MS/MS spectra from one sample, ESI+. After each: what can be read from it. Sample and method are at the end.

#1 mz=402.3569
tall:
283.262 [C18H35O2+ (C5H13NO2 lost)]
medium:
85.029	284.264	400.342
short:
115.962	285.268	341.262	361.206	402.362
Annotation: [M]+ of C23H48NO4; a weak lead is 2-hexadecanoyloxyethyl-bis(2-hydroxyethyl)-methylazanium, CCCCCCCCCCCCCCCC(=O)OCC[N+](C)(CCO)CCO or something close to it. A better scan would help confirm this. RT 407 s.
Ranked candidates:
- 0.64 2-hexadecanoyloxyethyl-bis(2-hydroxyethyl)-methylazanium, CCCCCCCCCCCCCCCC(=O)OCC[N+](C)(CCO)CCO as [M]+
- 0.03 2-[2-[2-(methylamino)ethoxy]ethoxy]ethyl hexadecanoate, CCCCCCCCCCCCCCCC(=O)OCCOCCOCCNC as [M+H]+
- 0.33 none of these

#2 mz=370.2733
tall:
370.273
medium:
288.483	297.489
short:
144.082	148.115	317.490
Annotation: Best ion formula, uncertain: C24H36NO2+. A better scan would help confirm this. RT 410 s.

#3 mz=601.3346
tall:
341.304 [C21H41O3+]
medium:
155.009 [C3H8O5P+]	342.308
short:
98.984 [H4O4P+]	173.021	261.035	267.267 [C18H35O+]	335.075	343.310
Annotation: Likely the lipid LPI 18:0 (C27H53O12P, [M+H]+). RT 415 s.

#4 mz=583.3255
tall:
155.010 [C3H8O5P+]
medium:
98.983 [H4O4P+]	184.072 [C9H12O4+•]	267.268 [C18H35O+]	341.303 [C21H41O3+]	342.305	504.292
short:
85.100 [C6H13+]	156.012	421.275
Annotation: Likely the lipid LPI 18:0 (C27H53O12P, [M+H-H2O]+). RT 416 s.

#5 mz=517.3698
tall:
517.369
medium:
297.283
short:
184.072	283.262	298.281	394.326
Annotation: Best ion formula, uncertain: C26H54NaO8+. Another ion of the same compound would help confirm this. RT 432 s.

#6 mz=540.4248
tall:
283.261 [C18H35O2+]	340.321 [C21H42NO2+]
medium:
123.117 [C9H15+]	341.324	540.426 [C31H58NO6+ precursor]
short:
102.091 [C5H12NO+]	184.070	284.264	342.324	366.338 [C23H44NO2+ (C8H14O4 lost)]
Annotation: C31H58NO6+; most likely C31H57NO6 as [M+H]+. No structure assigned. Likely class: Fatty Acyls. RT 438 s.
Ranked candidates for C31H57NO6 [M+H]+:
- 0.23 CCCCCCCCCCCCCCCC(=O)OCCN1C(C)(C)CC(OC(=O)CCC(=O)O)CC1(C)C (in silico)
- 0.77 none of these

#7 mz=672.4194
tall:
184.072	489.354	613.347 [C30H55NaO9P+ (C3H9N lost)]	672.423 [C33H64NNaO9P+ precursor]
medium:
146.979 [C3HNO6+•]	311.293 [C20H39O2+]	490.355	504.268	505.270	614.353
Annotation: Best ion formula, uncertain: C33H64NNaO9P+. RT 445 s.

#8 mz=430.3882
tall:
311.294 [C20H39O2+ (C5H13NO2 lost)]
medium:
85.029 [C4H5O2+]	312.296	428.373	430.390 [C25H52NO4+ precursor]
short:
144.100	313.301	369.297
Annotation: Best ion formula, uncertain: C25H52NO4+. RT 446 s.
Ranked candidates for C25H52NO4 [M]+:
- 0.21 bis(2-hydroxyethyl)-methyl-(2-octadecanoyloxyethyl)azanium, CCCCCCCCCCCCCCCCCC(=O)OCC[N+](C)(CCO)CCO
- 0.79 none of these

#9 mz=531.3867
tall:
531.386 [C27H56NaO8+ precursor]
medium:
311.293 [C20H39O2+]
short:
102.091	184.071	222.040	311.240	312.297	408.341	410.322	461.262
Annotation: C27H56NaO8+; most likely C27H56O8 as [M+Na]+. No structure assigned. Likely class: Organooxygen compounds. Another ion of the same compound would help confirm this. RT 453 s.

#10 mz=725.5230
tall:
184.072 [C5H15NO4P+]	542.456 [C35H60NO3+ (C5H14NO4P lost)]
medium:
543.457	666.447 [C37H65NO7P+ (C3H9N lost)]	725.518 [C40H74N2O7P+ precursor]
short:
146.981	185.075	545.373 [C28H54N2O6P+ (C12H20O lost)]	667.451	722.501
Annotation: A weak lead: PC O-32:6, C40H70NO7P, [M+NH4]+. RT 464 s.

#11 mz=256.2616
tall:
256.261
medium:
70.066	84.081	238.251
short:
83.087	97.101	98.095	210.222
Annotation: Neutral losses: H2O to 238.251. Low-mass fragments fit 97.101 C7H13+, 84.081 C5H10N+. Often a marker: 84.081 (lysine or pipecolate immonium); isomers are possible. RT 520 s.

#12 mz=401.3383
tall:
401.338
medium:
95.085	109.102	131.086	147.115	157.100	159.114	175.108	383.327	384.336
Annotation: Ion formula C27H45O2+; adduct and structure open. A better scan would help confirm this. RT 533 s.

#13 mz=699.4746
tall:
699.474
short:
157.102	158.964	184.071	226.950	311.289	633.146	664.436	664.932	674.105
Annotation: Best ion formula, uncertain: C37H68N2O8P+. A better scan would help confirm this. RT 536 s.

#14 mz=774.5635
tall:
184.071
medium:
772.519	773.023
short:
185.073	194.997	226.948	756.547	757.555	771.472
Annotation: Ion formula C42H81NO9P+; adduct and structure open. A better scan would help confirm this. RT 541 s.

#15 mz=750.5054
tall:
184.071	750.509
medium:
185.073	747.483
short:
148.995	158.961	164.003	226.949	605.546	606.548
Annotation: Best ion formula, uncertain: C42H73NO8P+. A better scan would help confirm this. RT 548 s.

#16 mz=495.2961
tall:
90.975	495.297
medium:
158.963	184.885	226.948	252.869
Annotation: Best ion formula, uncertain: C29H45NaO3P+. Another ion of the same compound would help confirm this. RT 555 s.

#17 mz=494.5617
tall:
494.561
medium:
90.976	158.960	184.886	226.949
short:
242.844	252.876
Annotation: Reads as inorganic or metal-containing ion. A better scan would help confirm this. RT 556 s.

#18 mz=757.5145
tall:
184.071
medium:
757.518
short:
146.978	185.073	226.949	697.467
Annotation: Best ion formula, uncertain: C40H74N2O9P+. A better scan would help confirm this. RT 559 s.

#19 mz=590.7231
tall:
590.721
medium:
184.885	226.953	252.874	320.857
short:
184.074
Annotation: Reads as inorganic or metal-containing ion. RT 561 s.

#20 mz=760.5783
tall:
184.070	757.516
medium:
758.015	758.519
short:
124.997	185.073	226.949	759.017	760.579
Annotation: Ion formula C42H83NO8P+; adduct and structure open. RT 562 s.

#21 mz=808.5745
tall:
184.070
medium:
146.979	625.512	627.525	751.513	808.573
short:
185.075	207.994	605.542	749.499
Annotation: Best ion formula, uncertain: C46H81NO8P+. The selected precursor is its M+2 isotope peak. RT 564 s.

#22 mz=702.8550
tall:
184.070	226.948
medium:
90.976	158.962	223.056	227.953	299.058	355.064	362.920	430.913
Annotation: Reads as salt cluster ion (C7H14O21P2Na9+). A better scan would help confirm this. RT 569 s.

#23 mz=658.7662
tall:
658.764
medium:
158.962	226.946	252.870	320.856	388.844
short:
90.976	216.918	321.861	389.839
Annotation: Reads as inorganic or metal-containing ion. RT 579 s.

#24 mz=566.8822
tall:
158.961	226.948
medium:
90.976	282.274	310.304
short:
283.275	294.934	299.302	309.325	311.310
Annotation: Reads as inorganic or metal-containing ion. RT 579 s.

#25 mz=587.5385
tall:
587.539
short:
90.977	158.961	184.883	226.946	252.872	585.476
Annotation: Reads as inorganic or metal-containing ion. RT 582 s.

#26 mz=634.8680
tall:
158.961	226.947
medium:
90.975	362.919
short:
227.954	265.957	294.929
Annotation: Reads as inorganic or metal-containing ion. RT 584 s.

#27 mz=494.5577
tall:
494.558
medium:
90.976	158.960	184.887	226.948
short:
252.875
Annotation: Reads as inorganic or metal-containing ion. RT 592 s.

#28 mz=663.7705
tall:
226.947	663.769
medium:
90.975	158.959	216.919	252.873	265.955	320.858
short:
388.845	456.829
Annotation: Reads as inorganic or metal-containing ion. RT 595 s.

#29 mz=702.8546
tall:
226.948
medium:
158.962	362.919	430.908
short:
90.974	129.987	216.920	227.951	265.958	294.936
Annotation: Reads as salt cluster ion (C7H14O21P2Na9+). RT 602 s.

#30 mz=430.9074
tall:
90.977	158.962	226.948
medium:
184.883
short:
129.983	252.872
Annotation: Reads as inorganic or metal-containing ion. RT 607 s.

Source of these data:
Source: Mus musculus
Instrument: impact
Preparation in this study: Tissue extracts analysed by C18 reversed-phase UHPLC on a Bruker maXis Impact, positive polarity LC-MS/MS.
Treatment: Trichomonas colonization
Method: C18 RP-UHPLC positive maXis Impact
Material: uterus
MassIVE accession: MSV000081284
